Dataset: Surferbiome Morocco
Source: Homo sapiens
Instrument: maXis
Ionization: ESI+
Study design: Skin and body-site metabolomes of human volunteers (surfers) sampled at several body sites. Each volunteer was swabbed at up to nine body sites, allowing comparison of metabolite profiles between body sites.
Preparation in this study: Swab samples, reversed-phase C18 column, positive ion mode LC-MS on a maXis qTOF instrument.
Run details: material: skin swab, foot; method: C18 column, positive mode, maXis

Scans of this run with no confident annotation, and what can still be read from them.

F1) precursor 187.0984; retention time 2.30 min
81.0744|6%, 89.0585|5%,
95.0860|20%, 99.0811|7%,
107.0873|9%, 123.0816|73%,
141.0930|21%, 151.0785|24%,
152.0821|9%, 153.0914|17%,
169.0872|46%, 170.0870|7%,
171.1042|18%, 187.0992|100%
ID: Precursor loses H2O to 169.0872, 2 H2O to 151.0785, CH2O2 to 141.0930, CH2O2 + H2O to 123.0816. Likely formula C9H14O4 ([M+H]+, ion C9H15O4+). This scan alone may not settle the call. Estimated probability 0.83.

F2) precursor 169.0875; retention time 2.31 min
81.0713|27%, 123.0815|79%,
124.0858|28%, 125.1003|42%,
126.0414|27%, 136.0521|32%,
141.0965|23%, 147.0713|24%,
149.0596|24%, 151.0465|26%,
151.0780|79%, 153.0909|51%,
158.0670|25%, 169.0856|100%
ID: Precursor loses H2O to 151.0780, CH2O2 to 123.0815. Main product ions: 151.0780 C9H11O2+, 123.0815 C8H11O+, 81.0713 C6H9+. Composition C9H13O3+; not identified further.

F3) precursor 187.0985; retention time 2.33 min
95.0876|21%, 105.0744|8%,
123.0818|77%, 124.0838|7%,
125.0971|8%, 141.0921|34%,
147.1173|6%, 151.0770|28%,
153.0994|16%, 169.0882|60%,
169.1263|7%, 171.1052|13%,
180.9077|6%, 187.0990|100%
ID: Precursor loses H2O to 169.0882, 2 H2O to 151.0770, CH2O2 to 141.0921, CH2O2 + H2O to 123.0818. Fragments: 169.0882 C9H13O3+, 123.0818 C8H11O+. Likely formula C9H14O4 ([M+H]+, ion C9H15O4+). Estimated probability 0.87.

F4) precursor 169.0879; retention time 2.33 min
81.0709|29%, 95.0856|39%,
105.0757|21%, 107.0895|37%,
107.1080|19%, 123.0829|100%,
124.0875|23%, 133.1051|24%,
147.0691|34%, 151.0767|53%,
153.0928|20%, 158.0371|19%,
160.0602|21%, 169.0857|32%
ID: Precursor loses H2O to 151.0767, CH2O2 to 123.0829. Likely formula C9H12O3 ([M+H]+, ion C9H13O3+).

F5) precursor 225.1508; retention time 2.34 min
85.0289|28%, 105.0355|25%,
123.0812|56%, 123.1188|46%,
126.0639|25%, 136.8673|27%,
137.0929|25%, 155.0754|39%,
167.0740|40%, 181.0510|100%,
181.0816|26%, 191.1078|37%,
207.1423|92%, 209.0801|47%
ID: By mass alone: 123.1188 C9H15+. No formula scored well. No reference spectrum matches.

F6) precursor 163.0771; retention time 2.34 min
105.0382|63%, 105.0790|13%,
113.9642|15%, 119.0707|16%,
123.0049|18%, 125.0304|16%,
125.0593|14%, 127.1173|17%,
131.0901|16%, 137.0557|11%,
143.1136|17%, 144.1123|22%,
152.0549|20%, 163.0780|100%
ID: Tentative composition C10H11O2+. This scan alone may not settle the call. Some main peaks are unassigned, so the spectrum may be mixed.

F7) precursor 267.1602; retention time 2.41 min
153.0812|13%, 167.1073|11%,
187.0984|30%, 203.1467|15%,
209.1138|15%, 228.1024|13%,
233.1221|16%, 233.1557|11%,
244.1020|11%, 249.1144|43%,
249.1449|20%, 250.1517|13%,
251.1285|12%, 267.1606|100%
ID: Tentative composition C15H23O4+.

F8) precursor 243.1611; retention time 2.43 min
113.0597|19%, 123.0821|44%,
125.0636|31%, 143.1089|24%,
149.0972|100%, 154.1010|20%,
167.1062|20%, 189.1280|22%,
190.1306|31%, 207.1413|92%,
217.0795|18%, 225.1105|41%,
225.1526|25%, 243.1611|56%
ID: Precursor loses H2O to 225.1526, 2 H2O to 207.1413, 3 H2O to 189.1280. Tentative composition C13H23O4+.

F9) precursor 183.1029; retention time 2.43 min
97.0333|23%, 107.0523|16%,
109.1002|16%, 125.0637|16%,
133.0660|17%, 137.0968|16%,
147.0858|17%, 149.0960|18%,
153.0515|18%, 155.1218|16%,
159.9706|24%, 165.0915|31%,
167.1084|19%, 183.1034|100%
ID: Precursor loses H2O to 165.0915, CH2O2 to 137.0968. Fragment formulas: 165.0915 C10H13O2+, 137.0968 C9H13O+, 133.0660 C9H9O+. Composition C10H15O3+; not identified further. Some main peaks are unassigned, so the spectrum may be mixed.

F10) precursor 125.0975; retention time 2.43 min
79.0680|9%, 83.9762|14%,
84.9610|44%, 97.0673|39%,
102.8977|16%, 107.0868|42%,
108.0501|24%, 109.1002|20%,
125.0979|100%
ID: Precursor loses H2O to 107.0868, C2H4 to 97.0673. Composition C8H13O+; not identified further. This scan alone may not settle the call.

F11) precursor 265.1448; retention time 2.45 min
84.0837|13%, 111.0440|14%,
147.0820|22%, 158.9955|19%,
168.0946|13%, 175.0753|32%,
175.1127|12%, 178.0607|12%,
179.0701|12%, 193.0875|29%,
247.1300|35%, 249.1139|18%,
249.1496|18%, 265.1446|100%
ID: Composition C15H21O4+; not identified further.

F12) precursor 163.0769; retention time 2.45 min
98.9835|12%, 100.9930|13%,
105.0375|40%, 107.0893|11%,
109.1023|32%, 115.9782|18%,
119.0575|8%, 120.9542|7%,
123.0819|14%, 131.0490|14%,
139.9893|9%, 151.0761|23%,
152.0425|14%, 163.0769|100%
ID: Tentative composition C10H11O2+. This scan alone may not settle the call.

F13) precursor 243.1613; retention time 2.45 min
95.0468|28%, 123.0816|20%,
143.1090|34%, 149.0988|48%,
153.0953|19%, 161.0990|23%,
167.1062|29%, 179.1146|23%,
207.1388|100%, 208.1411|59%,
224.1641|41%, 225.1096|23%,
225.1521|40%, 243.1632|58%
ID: Precursor loses H2O to 225.1521, 2 H2O to 207.1388. Tentative composition C13H23O4+.

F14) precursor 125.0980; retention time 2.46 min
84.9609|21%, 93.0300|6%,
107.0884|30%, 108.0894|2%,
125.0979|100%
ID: Precursor loses H2O to 107.0884. Composition C8H13O+; not identified further. This scan alone may not settle the call.

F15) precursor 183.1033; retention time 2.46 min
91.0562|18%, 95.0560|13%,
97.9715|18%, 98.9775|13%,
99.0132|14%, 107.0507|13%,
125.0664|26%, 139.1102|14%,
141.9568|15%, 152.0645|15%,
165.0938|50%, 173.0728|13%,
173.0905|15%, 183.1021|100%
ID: Precursor loses H2O to 165.0938. Likely formula C10H14O3 ([M+H]+, ion C10H15O3+).

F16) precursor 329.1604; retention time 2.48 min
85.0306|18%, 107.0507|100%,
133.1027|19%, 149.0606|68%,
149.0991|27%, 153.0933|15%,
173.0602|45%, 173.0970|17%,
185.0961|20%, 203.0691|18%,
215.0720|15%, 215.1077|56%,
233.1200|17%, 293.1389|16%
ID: Precursor loses 2 H2O to 293.1389. Likely formula C16H24O7 ([M+H]+, ion C16H25O7+). Estimated probability 0.85.
Chance of each structure for C16H24O7 [M+H]+: Rhododendrin, CC(CCc1ccc(O)cc1)OC1OC(CO)C(O)C(O)C1O: 31%; CC(O)CCc1ccc(OC2OC(CO)C(O)C(O)C2O)cc1: 25%; something else: 44%

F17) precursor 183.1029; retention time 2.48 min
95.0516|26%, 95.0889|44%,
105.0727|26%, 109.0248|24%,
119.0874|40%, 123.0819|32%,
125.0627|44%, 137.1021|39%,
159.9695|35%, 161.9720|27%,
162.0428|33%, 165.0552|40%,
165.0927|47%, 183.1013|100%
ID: Precursor loses H2O to 165.0927, C2H4O2 to 123.0819, CH2O2 + H2O to 119.0874. Main product ions: 165.0927 C10H13O2+, 123.0819 C8H11O+, 119.0874 C9H11+, 95.0516 C6H7O+. Composition C10H15O3+; not identified further. Some main peaks are unassigned, so the spectrum may be mixed.

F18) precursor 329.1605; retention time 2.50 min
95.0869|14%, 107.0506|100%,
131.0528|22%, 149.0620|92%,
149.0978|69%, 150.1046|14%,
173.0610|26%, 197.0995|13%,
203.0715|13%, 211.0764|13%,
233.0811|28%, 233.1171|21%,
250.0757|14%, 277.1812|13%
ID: Precursor loses C6H12O6 to 149.0978. Fragment formulas: 149.0978 C10H13O+, 149.0620 C9H9O2+, 107.0506 C7H7O+. Likely formula C16H24O7 ([M+H]+, ion C16H25O7+). Estimated probability 0.89.

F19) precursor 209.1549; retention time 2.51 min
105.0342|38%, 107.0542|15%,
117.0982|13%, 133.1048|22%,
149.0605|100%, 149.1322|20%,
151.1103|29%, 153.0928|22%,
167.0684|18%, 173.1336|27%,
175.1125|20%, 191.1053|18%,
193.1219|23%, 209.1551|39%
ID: Precursor loses 2 H2O to 173.1336, C4H8 to 153.0928, C2H4O2 to 149.1322. Tentative composition C13H21O2+.

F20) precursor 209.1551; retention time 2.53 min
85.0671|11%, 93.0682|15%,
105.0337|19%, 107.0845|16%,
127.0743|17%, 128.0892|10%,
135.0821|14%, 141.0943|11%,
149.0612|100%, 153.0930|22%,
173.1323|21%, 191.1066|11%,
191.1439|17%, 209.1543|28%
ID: Precursor loses H2O to 191.1439, C4H8 to 153.0930. Fragments: 191.1439 C13H19O+, 173.1323 C13H17+, 153.0930 C9H13O2+, 135.0821 C9H11O+, 105.0337 C7H5O+, 85.0671 C5H9O+. Tentative composition C13H21O2+.

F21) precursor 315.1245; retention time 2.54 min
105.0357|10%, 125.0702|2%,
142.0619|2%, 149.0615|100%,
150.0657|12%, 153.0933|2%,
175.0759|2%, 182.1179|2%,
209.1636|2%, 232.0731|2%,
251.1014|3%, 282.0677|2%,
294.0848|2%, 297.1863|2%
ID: Likely Diethylene glycol dibenzoate, O=C(OCCOCCOC(=O)c1ccccc1)c1ccccc1 (C18H18O5, [M+H]+). This scan alone may not settle the call. Estimated probability 0.82.
Chance of each structure for C18H18O5 [M+H]+: Diethylene glycol dibenzoate, O=C(OCCOCCOC(=O)c1ccccc1)c1ccccc1: 82%; something else: 18%

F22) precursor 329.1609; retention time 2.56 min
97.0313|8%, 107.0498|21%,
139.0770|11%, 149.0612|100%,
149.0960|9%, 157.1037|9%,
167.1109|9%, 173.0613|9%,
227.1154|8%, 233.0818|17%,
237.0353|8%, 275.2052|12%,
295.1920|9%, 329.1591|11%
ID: Likely formula C16H24O7 ([M+H]+, ion C16H25O7+). This scan alone may not settle the call. Estimated probability 0.83.

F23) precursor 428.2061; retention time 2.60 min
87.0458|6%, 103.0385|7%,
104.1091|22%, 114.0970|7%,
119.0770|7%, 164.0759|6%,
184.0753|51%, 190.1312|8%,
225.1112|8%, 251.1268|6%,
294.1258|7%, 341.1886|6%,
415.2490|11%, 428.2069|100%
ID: Tentatively the lipid LPC 9:1;O2 (C17H34NO9P, [M+H]+). This scan alone may not settle the call. Estimated probability 0.69.

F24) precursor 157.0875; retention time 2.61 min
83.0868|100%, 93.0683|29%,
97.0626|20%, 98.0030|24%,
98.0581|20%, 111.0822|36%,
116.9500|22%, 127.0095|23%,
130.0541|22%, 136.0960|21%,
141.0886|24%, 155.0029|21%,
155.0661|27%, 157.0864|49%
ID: Precursor loses CH2O2 to 111.0822, C2H2O3 to 83.0868. Tentative composition C8H13O3+. Some main peaks are unassigned, so the spectrum may be mixed.

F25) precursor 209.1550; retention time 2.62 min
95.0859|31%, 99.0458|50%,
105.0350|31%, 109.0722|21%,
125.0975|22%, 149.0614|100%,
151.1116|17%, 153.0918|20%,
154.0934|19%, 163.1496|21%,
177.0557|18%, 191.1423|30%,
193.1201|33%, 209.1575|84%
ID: Precursor loses CH2O2 to 163.1496, C4H8 to 153.0918. Fragment formulas: 105.0350 C7H5O+, 99.0458 C5H7O2+, 95.0859 C7H11+. Tentative composition C13H21O2+.

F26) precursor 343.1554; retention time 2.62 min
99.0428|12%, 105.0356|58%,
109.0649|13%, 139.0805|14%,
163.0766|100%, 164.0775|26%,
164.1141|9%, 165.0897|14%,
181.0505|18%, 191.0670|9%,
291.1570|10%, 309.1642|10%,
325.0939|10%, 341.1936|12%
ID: Likely Di(propylene glycol) dibenzoate, CC(COCC(C)OC(=O)c1ccccc1)OC(=O)c1ccccc1 or a close isomer (C20H22O5, [M+H]+). Estimated probability 0.74.
Chance of each structure for C20H22O5 [M+H]+: Di(propylene glycol) dibenzoate, CC(COCC(C)OC(=O)c1ccccc1)OC(=O)c1ccccc1: 43%; 3-(3-benzoyloxypropoxy)propyl benzoate, O=C(OCCCOCCCOC(=O)c1ccccc1)c1ccccc1: 6%; 2-(2-benzoyloxypropoxy)propyl benzoate, CC(COC(=O)c1ccccc1)OCC(C)OC(=O)c1ccccc1: 6%; 3-(2-benzoyloxypropoxy)propyl benzoate, CC(COCCCOC(=O)c1ccccc1)OC(=O)c1ccccc1: 3%; something else: 42%

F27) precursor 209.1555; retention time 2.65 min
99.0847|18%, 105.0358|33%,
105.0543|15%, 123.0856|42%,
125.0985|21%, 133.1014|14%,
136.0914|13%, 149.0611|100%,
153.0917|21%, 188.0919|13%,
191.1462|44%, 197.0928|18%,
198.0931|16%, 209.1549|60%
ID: Precursor loses H2O to 191.1462, C4H8 to 153.0917. Fragments: 191.1462 C13H19O+, 153.0917 C9H13O2+, 125.0985 C8H13O+, 105.0358 C7H5O+. Tentative composition C13H21O2+. Some main peaks are unassigned, so the spectrum may be mixed.

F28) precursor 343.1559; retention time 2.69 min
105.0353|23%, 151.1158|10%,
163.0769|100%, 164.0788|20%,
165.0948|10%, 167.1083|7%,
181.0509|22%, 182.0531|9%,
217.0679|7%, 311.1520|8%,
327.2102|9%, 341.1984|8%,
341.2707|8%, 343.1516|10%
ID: Main product ions: 181.0509 C9H9O4+, 163.0769 C10H11O2+, 105.0353 C7H5O+. Likely Di(propylene glycol) dibenzoate, CC(COCC(C)OC(=O)c1ccccc1)OC(=O)c1ccccc1 or a close isomer (C20H22O5, [M+H]+). Estimated probability 0.74.
Chance of each structure for C20H22O5 [M+H]+: Di(propylene glycol) dibenzoate, CC(COCC(C)OC(=O)c1ccccc1)OC(=O)c1ccccc1: 43%; 3-(3-benzoyloxypropoxy)propyl benzoate, O=C(OCCCOCCCOC(=O)c1ccccc1)c1ccccc1: 6%; 2-(2-benzoyloxypropoxy)propyl benzoate, CC(COC(=O)c1ccccc1)OCC(C)OC(=O)c1ccccc1: 6%; something else: 45%

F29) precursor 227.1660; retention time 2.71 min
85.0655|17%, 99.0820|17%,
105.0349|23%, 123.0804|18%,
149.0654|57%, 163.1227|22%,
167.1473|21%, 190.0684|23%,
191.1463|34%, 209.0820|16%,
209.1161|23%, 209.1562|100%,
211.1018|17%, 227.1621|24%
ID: Precursor loses H2O to 209.1562, 2 H2O to 191.1463. Main product ions: 209.1562 C13H21O2+, 191.1463 C13H19O+, 105.0349 C7H5O+. Composition C13H23O3+; not identified further.
